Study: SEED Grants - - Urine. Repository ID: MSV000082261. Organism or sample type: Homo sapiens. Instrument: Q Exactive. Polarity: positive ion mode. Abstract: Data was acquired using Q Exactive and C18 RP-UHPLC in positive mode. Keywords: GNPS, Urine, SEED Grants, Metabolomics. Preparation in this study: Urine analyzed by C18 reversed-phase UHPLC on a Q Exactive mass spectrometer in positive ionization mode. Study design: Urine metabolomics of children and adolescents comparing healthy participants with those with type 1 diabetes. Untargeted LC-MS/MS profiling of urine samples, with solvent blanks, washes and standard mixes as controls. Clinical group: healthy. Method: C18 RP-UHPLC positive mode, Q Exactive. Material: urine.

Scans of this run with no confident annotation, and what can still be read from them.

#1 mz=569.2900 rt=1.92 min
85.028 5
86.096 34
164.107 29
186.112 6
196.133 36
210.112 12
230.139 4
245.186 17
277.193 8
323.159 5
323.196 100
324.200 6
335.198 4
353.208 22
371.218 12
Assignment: Losses from the precursor: C12H20O10 to 245.186. Small ions: 164.107 C10H14NO+, 86.096 C5H12N+, 85.028 C4H5O2+.

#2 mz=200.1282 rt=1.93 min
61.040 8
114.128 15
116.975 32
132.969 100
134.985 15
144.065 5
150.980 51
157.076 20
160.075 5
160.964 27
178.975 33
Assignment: Ion C10H18NO3+, likely [M+NH4]+ of C10H14O3; structure open. Much of the strong signal is not assigned to this ion.

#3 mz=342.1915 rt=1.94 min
60.081 8 C3H10N+
85.028 25 C4H5O2+
93.070 15 C7H9+
114.066 13
120.044 100 C7H6NO+
121.048 13
135.080 17 C9H11O+
153.091 14 C9H13O2+ loss of C8H15NO4
163.075 9 C10H11O2+ loss of C7H17NO4
195.076 28
196.079 8
199.096 11 C10H15O4+ loss of C7H13NO2
275.070 11
342.191 35 C17H28NO6+ (precursor)
Assignment: A weak lead: CAR 10:3;O2, C17H27NO6, [M+H]+.

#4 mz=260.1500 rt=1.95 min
61.040 100
86.096 43 C5H12N+ loss of C7H10O5
93.070 12 C7H9+ loss of C5H13NO5
95.085 9 C7H11+ loss of C5H11NO5
119.085 13 C9H11+ loss of C3H11NO5
120.081 35 C8H10N+ loss of C4H12O5
121.064 10 C8H9O+ loss of C4H13NO4
132.102 25 C6H14NO2+ loss of C6H8O3
137.096 9 C9H13O+ loss of C3H9NO4
139.075 9 C8H11O2+ loss of C4H11NO3
153.091 9 C9H13O2+ loss of C3H9NO3
158.060 25 C10H8NO+ loss of C2H14O4
161.096 12 C11H13O+ loss of CH9NO4
163.075 11 C10H11O2+ loss of C2H11NO3
183.047 9
186.059 11
188.117 9
189.091 9 C12H13O2+ loss of H9NO3
214.072 32
216.114 28
224.128 30 C12H18NO3+ loss of 2 H2O
242.138 28 C12H20NO4+ loss of H2O
Assignment: Tentative composition C12H22NO5+. A better scan would help confirm this.

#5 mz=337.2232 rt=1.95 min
61.040 23
85.029 10 C4H5O2+
100.076 100 C5H10NO+
114.066 13 C4H8N3O+
120.081 9 C8H10N+
121.065 4 C8H9O+
162.055 50 C9H8NO2+ loss of C8H21N3O
221.128 70 C12H17N2O2+ loss of C5H12N2O
222.133 4
236.025 4
254.034 5
337.222 58 C17H29N4O3+ (precursor)
Assignment: Tentative composition C17H29N4O3+.

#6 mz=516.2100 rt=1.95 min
60.081 7 C3H10N+
85.029 40 C4H5O2+
115.894 5
137.059 51 C8H9O2+
144.102 5 C7H14NO2+
179.070 43 C10H11O3+
340.175 100 C17H26NO6+ loss of C6H8O6
341.178 6
394.146 6
440.783 5
516.214 7
Assignment: Ion C23H34NO12+, likely [M+H]+ of C23H33NO12; structure open.
Possible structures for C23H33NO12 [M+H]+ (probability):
  COc1cc(CCC(=O)OC(CC(=O)[O-])C[N+](C)(C)C)ccc1OC1OC(C(=O)O)C(O)C(O)C1O (in silico) (0.15)
  other (0.85)

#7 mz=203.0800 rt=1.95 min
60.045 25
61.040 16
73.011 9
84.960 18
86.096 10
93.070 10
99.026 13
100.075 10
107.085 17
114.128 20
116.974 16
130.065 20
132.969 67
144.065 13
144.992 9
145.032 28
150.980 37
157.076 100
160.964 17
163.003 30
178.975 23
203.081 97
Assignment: Ion C11H11N2O2+, likely [M+H]+ of C11H10N2O2; structure open.

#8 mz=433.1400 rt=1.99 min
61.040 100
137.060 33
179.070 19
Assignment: Ranked ion formulas (unconfirmed): C24H21N2O6+ (86% of fragment height).
